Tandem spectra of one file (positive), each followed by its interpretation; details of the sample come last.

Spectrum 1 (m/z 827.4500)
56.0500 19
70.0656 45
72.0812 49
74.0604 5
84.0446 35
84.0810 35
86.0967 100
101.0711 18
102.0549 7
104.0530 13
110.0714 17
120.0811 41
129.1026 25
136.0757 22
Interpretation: By mass alone: 136.0757 C8H10NO+, 129.1026 C6H13N2O+, 120.0811 C8H10N+, 110.0714 C5H8N3+, 102.0549 C4H8NO2+, 101.0711 C4H9N2O+, 86.0967 C5H12N+, 84.0810 C5H10N+, 84.0446 C4H6NO+, 74.0604 C3H8NO+, 72.0812 C4H10N+, 70.0656 C4H8N+, 56.0500 C3H6N+. Formula: undetermined. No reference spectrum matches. Eluted at 315 s.

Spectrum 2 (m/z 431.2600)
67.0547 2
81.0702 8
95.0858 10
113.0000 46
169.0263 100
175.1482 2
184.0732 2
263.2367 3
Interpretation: By mass alone: 95.0858 C7H11+, 81.0702 C6H9+. Formula: undetermined. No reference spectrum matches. Eluted at 400 s.

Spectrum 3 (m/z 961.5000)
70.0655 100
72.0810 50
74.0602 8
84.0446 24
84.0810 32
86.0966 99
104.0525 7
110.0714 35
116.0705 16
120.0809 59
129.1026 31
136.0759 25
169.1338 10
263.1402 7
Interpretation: By mass alone: 169.1338 C9H17N2O+, 136.0759 C8H10NO+, 129.1026 C6H13N2O+, 120.0809 C8H10N+, 116.0705 C5H10NO2+, 110.0714 C5H8N3+, 86.0966 C5H12N+, 84.0810 C5H10N+, 84.0446 C4H6NO+, 74.0602 C3H8NO+, 72.0810 C4H10N+, 70.0655 C4H8N+. Formula: undetermined. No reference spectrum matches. Eluted at 250 s.

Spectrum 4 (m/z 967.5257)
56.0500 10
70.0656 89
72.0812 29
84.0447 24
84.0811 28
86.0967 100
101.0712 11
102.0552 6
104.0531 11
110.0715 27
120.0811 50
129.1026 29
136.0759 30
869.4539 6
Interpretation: Best ion formula, uncertain: C45H72N10NaO12+. This ion alone may not settle the call. Eluted at 219 s.
Fragment ions: m/z 56.0500 C3H6N+; m/z 70.0656 C4H8N+; m/z 72.0812 C4H10N+; m/z 84.0447 C4H6NO+; m/z 84.0811 C5H10N+; m/z 86.0967 C5H12N+; m/z 101.0712 C4H9N2O+; m/z 102.0552 C4H8NO2+; m/z 110.0715 C5H8N3+; m/z 120.0811 C8H10N+; m/z 129.1026 C6H13N2O+; m/z 136.0759 C8H10NO+

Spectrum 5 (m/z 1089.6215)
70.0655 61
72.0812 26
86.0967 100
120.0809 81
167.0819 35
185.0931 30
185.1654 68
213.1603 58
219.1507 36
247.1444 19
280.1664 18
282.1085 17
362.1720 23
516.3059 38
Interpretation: Ion C52H85N10O15+, likely [M+H]+ of C52H84N10O15; structure open. Eluted at 225 s.
Fragment ions: m/z 70.0655 C4H8N+; m/z 72.0812 C4H10N+; m/z 86.0967 C5H12N+; m/z 120.0809 C8H10N+; m/z 167.0819 C8H11N2O2+; m/z 185.0931 C8H13N2O3+; m/z 185.1654 C10H21N2O+; m/z 213.1603 C11H21N2O2+; m/z 247.1444 C14H19N2O2+; m/z 280.1664 C14H22N3O3+; m/z 282.1085 C12H16N3O5+

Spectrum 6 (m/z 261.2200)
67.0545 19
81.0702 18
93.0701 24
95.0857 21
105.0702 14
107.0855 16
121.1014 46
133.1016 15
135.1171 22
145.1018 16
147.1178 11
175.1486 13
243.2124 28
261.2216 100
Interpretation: By mass alone: 145.1018 C11H13+, 135.1171 C10H15+, 133.1016 C10H13+, 121.1014 C9H13+, 107.0855 C8H11+, 105.0702 C8H9+, 95.0857 C7H11+, 93.0701 C7H9+, 81.0702 C6H9+, 67.0545 C5H7+. Formula: undetermined. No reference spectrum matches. Eluted at 314 s.

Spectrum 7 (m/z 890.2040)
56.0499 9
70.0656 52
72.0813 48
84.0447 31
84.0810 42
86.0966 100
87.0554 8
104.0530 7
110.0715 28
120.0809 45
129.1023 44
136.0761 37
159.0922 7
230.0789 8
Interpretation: By mass alone: 159.0922 C10H11N2+, 136.0761 C8H10NO+, 129.1023 C6H13N2O+, 120.0809 C8H10N+, 110.0715 C5H8N3+, 87.0554 C3H7N2O+, 86.0966 C5H12N+, 84.0810 C5H10N+, 84.0447 C4H6NO+, 72.0813 C4H10N+, 70.0656 C4H8N+, 56.0499 C3H6N+. Formula: undetermined. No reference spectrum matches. Eluted at 327 s.

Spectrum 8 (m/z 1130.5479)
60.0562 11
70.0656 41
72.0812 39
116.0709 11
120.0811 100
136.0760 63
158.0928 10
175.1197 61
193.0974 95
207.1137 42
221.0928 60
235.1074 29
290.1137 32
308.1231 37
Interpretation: By mass alone: 158.0928 C6H12N3O2+, 136.0760 C8H10NO+, 120.0811 C8H10N+, 116.0709 C5H10NO2+, 72.0812 C4H10N+, 70.0656 C4H8N+. Formula: undetermined. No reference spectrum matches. Eluted at 161 s.

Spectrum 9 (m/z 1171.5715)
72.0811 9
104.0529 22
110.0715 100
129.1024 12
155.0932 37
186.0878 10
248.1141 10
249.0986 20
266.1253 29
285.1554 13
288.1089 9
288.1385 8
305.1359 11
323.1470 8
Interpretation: By mass alone: 129.1024 C6H13N2O+, 110.0715 C5H8N3+, 72.0811 C4H10N+. Formula: undetermined. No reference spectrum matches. Eluted at 133 s.

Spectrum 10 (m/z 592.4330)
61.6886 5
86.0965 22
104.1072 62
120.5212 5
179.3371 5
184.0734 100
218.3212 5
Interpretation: A weak lead: LPC 23:1, C31H62NO7P, [M+H]+. Eluted at 472 s.
Fragment ions: m/z 86.0965 C5H12N+; m/z 104.1072 C5H14NO+; m/z 184.0734 C5H15NO4P+

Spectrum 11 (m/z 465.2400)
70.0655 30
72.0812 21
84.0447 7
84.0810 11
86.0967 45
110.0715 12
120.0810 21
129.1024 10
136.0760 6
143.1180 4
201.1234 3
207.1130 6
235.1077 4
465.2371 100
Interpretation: By mass alone: 143.1180 C7H15N2O+, 136.0760 C8H10NO+, 129.1024 C6H13N2O+, 120.0810 C8H10N+, 110.0715 C5H8N3+, 86.0967 C5H12N+, 84.0810 C5H10N+, 84.0447 C4H6NO+, 72.0812 C4H10N+, 70.0655 C4H8N+. Ranked ion formulas (unconfirmed): C27H33N2O5+ (88% of fragment height). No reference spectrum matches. Eluted at 194 s.

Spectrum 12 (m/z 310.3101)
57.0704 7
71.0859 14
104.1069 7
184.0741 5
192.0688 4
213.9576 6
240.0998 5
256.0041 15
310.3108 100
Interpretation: By mass alone: 104.1069 C5H14NO+, 71.0859 C5H11+, 57.0704 C4H9+. Formula: undetermined. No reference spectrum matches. Eluted at 403 s.

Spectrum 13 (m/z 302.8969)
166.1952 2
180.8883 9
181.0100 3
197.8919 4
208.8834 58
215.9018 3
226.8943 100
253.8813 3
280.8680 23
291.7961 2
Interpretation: Likely inorganic or metal-containing ion. Eluted at 730 s.

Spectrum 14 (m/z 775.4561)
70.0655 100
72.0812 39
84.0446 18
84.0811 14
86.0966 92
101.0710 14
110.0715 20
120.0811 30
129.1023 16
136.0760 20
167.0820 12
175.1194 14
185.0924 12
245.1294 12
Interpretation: By mass alone: 167.0820 C8H11N2O2+, 136.0760 C8H10NO+, 129.1023 C6H13N2O+, 120.0811 C8H10N+, 110.0715 C5H8N3+, 101.0710 C4H9N2O+, 86.0966 C5H12N+, 84.0811 C5H10N+, 84.0446 C4H6NO+, 72.0812 C4H10N+, 70.0655 C4H8N+. Formula: undetermined. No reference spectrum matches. Eluted at 187 s.

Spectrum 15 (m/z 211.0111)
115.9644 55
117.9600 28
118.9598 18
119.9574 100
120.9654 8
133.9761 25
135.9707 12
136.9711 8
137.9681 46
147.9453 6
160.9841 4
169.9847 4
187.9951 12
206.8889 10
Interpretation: Likely inorganic or metal-containing ion. Eluted at 715 s.

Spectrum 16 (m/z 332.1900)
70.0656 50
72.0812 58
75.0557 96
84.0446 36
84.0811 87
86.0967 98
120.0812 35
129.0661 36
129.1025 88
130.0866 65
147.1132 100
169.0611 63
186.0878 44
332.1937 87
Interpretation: By mass alone: 147.1132 C6H15N2O2+, 130.0866 C6H12NO2+, 129.1025 C6H13N2O+, 129.0661 C5H9N2O2+, 120.0812 C8H10N+, 86.0967 C5H12N+, 84.0811 C5H10N+, 84.0446 C4H6NO+, 75.0557 C2H7N2O+, 72.0812 C4H10N+, 70.0656 C4H8N+. Formula: undetermined. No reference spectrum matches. Eluted at 135 s.

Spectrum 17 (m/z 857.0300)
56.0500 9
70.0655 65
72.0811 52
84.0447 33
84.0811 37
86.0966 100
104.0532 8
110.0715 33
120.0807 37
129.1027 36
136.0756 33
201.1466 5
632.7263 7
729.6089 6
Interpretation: By mass alone: 129.1027 C6H13N2O+, 120.0807 C8H10N+, 110.0715 C5H8N3+, 86.0966 C5H12N+, 84.0811 C5H10N+, 84.0447 C4H6NO+, 72.0811 C4H10N+, 70.0655 C4H8N+, 56.0500 C3H6N+. Formula: undetermined. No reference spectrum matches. Eluted at 324 s.

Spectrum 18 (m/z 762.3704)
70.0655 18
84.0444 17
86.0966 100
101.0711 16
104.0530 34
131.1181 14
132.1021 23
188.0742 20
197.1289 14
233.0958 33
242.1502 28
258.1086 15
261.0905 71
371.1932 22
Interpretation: Ion C32H56N7O12S+, likely [M+H]+ of C32H55N7O12S; structure open. Likely class: Carboxylic acids and derivatives. Eluted at 178 s.
Fragment ions: m/z 70.0655 C4H8N+; m/z 84.0444 C4H6NO+; m/z 86.0966 C5H12N+; m/z 101.0711 C4H9N2O+; m/z 104.0530 C4H10NS+; m/z 131.1181 C6H15N2O+; m/z 132.1021 C6H14NO2+; m/z 188.0742 C8H14NO2S+; m/z 197.1289 C10H17N2O2+; m/z 242.1502 C11H20N3O3+; m/z 258.1086 C10H16N3O5+

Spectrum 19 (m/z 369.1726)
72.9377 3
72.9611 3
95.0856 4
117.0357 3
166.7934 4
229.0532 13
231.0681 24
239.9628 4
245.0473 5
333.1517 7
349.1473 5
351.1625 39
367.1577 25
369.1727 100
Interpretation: Likely iron adduct ion: FeC18H33O4+. Eluted at 314 s.

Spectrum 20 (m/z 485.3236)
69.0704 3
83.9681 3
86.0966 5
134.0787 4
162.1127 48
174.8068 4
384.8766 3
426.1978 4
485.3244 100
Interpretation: By mass alone: 162.1127 C7H16NO3+, 86.0966 C5H12N+, 69.0704 C5H9+. Formula: undetermined. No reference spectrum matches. Eluted at 298 s.

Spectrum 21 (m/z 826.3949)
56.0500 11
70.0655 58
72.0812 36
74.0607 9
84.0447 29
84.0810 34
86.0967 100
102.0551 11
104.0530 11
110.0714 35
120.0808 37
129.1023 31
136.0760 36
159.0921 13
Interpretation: By mass alone: 159.0921 C10H11N2+, 136.0760 C8H10NO+, 129.1023 C6H13N2O+, 120.0808 C8H10N+, 110.0714 C5H8N3+, 102.0551 C4H8NO2+, 86.0967 C5H12N+, 84.0810 C5H10N+, 84.0447 C4H6NO+, 74.0607 C3H8NO+, 72.0812 C4H10N+, 70.0655 C4H8N+, 56.0500 C3H6N+. Formula: undetermined. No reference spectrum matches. Eluted at 260 s.

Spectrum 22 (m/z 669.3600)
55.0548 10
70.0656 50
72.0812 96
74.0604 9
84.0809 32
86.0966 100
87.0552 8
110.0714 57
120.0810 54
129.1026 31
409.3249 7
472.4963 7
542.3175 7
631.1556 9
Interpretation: By mass alone: 129.1026 C6H13N2O+, 120.0810 C8H10N+, 110.0714 C5H8N3+, 87.0552 C3H7N2O+, 86.0966 C5H12N+, 84.0809 C5H10N+, 74.0604 C3H8NO+, 72.0812 C4H10N+, 70.0656 C4H8N+, 55.0548 C4H7+. Formula: undetermined. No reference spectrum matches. Eluted at 310 s.

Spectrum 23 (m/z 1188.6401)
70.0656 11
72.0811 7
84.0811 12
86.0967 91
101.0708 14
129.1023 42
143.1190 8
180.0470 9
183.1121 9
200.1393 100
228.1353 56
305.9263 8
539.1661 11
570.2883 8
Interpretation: Tentatively CCC(C)C(NC(=O)C(CC(=O)O)NC(=O)C(NC(=O)C1CCCN1C(=O)C(N)CCC(=O)O)C(C)CC)C(=O)O or a related isomer (C26H43N5O10, [2M+NH4]+). This ion alone may not settle the call. Eluted at 179 s.
Fragment ions: m/z 70.0656 C4H8N+; m/z 72.0811 C4H10N+; m/z 84.0811 C5H10N+; m/z 86.0967 C5H12N+; m/z 101.0708 C4H9N2O+; m/z 129.1023 C6H13N2O+; m/z 143.1190 C7H15N2O+; m/z 200.1393 C9H18N3O2+; m/z 228.1353 C10H18N3O3+

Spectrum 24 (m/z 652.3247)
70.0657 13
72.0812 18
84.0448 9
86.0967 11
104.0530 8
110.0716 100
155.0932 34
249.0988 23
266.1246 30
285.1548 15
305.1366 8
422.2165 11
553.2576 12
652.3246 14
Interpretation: By mass alone: 155.0932 C6H11N4O+, 110.0716 C5H8N3+, 86.0967 C5H12N+, 84.0448 C4H6NO+, 72.0812 C4H10N+, 70.0657 C4H8N+. Formula: undetermined. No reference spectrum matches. Eluted at 135 s.

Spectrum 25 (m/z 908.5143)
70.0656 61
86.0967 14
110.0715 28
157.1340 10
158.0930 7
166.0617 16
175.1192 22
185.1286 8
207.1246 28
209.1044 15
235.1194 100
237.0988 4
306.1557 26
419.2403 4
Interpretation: By mass alone: 157.1340 C8H17N2O+, 110.0715 C5H8N3+, 86.0967 C5H12N+, 70.0656 C4H8N+. Formula: undetermined. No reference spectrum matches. Eluted at 149 s.

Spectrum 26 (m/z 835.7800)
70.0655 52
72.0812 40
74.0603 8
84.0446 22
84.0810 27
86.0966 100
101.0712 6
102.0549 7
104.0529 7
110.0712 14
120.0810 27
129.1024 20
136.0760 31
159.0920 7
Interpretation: By mass alone: 159.0920 C10H11N2+, 136.0760 C8H10NO+, 129.1024 C6H13N2O+, 120.0810 C8H10N+, 110.0712 C5H8N3+, 102.0549 C4H8NO2+, 101.0712 C4H9N2O+, 86.0966 C5H12N+, 84.0810 C5H10N+, 84.0446 C4H6NO+, 74.0603 C3H8NO+, 72.0812 C4H10N+, 70.0655 C4H8N+. Formula: undetermined. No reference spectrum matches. Eluted at 291 s.

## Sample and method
Species: Mus musculus
Mass spectrometer: Q Exactive
Method: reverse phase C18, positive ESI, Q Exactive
Extract: methanol-water (1:1)
Project: ABX 3D Mouse Plates 1-16
